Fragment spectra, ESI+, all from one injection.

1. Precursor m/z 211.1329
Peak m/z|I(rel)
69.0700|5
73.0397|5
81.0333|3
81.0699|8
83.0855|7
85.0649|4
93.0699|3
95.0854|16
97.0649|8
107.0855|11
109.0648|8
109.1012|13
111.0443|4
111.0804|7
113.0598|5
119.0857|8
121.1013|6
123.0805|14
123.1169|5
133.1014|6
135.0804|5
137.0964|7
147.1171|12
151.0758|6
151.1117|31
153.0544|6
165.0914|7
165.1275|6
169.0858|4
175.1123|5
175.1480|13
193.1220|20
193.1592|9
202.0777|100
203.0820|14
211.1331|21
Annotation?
Likely formula C12H18O3 ([M+H]+, ion C12H19O3+). Eluted at 501 s.

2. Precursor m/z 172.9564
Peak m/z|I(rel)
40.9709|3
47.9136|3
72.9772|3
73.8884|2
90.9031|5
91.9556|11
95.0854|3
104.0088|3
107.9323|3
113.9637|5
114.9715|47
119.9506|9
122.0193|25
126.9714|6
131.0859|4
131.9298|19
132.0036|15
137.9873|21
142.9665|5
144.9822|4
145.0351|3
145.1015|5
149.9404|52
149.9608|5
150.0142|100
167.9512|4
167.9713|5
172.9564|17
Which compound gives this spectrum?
Reads as inorganic or metal-containing ion. Eluted at 506 s.

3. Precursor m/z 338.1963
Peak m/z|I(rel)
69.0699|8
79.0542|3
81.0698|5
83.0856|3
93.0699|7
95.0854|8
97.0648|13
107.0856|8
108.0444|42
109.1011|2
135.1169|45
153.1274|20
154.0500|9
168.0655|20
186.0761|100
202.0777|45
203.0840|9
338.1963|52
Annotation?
Likely formula C18H27NO5 ([M+H]+, ion C18H28NO5+). Eluted at 520 s.
Peak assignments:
- 338.1963 precursor
- 186.0761 C8H12NO4+ (loss of C10H16O)
- 168.0655 C8H10NO3+ (loss of C10H18O2)
- 154.0500 C7H8NO3+ (loss of C11H20O2)
- 153.1274 C10H17O+ (loss of C8H11NO4)
- 135.1169 C10H15+
- 108.0444 C6H6NO+
- 107.0856 C8H11+
- 97.0648 C6H9O+
- 95.0854 C7H11+
- 93.0699 C7H9+
- 81.0698 C6H9+
- 69.0699 C5H9+

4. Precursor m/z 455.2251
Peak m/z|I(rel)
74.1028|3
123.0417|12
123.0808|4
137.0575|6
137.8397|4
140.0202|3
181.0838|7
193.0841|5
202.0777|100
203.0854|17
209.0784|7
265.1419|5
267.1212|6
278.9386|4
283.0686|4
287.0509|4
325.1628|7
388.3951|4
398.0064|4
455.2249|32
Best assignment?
Ion formula probably C21H36NaO9+. The call may need more than this one scan. Eluted at 526 s.
Peak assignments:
- 455.2249 precursor
- 325.1628 C15H26NaO6+ (loss of C6H10O3)
- 267.1212 C12H20NaO5+ (loss of C9H16O4)
- 265.1419 C13H22NaO4+ (loss of C8H14O5)
- 209.0784 C9H14NaO4+
- 193.0841 C9H14NaO3+
- 181.0838 C8H14NaO3+
- 137.0575 C6H10NaO2+
- 123.0417 C5H8NaO2+

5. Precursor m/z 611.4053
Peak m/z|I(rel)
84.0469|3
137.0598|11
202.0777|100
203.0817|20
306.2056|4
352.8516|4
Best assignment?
Tentative formulas, best first: C36H55N2O6+ (score 0.38, explains 83%). Small ions: 137.0598 C8H9O2+. Eluted at 526 s.

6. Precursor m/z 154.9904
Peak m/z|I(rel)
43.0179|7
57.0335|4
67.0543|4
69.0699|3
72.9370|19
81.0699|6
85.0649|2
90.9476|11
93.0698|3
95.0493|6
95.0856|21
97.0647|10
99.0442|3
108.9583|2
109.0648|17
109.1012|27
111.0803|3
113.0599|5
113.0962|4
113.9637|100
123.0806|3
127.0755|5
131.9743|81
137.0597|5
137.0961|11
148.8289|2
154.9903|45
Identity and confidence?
Probably not a sample metabolite as such: iron adduct ion, FeC4H7N2O+. Eluted at 543 s.

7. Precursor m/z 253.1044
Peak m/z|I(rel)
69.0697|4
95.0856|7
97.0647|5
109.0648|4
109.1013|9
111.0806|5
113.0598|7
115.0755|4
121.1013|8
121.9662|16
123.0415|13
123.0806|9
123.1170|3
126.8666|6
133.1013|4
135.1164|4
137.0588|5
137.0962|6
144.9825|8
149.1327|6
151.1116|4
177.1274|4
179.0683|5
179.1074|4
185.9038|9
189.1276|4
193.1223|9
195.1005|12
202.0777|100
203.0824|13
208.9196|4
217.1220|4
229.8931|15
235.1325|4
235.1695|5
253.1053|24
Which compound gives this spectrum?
Ion formula probably C11H18NaO5+. The call may need more than this one scan. Much of the strong signal is not assigned to this ion. Eluted at 545 s.

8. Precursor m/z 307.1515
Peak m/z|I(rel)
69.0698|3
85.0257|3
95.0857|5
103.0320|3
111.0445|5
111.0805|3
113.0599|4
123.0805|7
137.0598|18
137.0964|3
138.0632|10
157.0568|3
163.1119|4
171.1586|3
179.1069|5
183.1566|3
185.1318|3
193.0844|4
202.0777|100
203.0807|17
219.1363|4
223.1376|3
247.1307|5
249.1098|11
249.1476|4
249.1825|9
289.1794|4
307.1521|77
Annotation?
Ion formula probably C15H24NaO5+. Eluted at 545 s.

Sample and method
Mass spectrometer: Orbitrap Exploris 480
Study design: An interlaboratory ring trial of LC-MS/MS on dissolved organic matter (DOM) from seawater mixed with a Synechococcus algal extract at defined proportions. The design compares sample mixes of marine DOM and algal extract, with blanks and QC mixes, to test reproducibility across laboratories.
This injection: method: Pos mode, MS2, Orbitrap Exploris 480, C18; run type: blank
Title: DOM Interlab Ring Trial LCMS - Lab 26
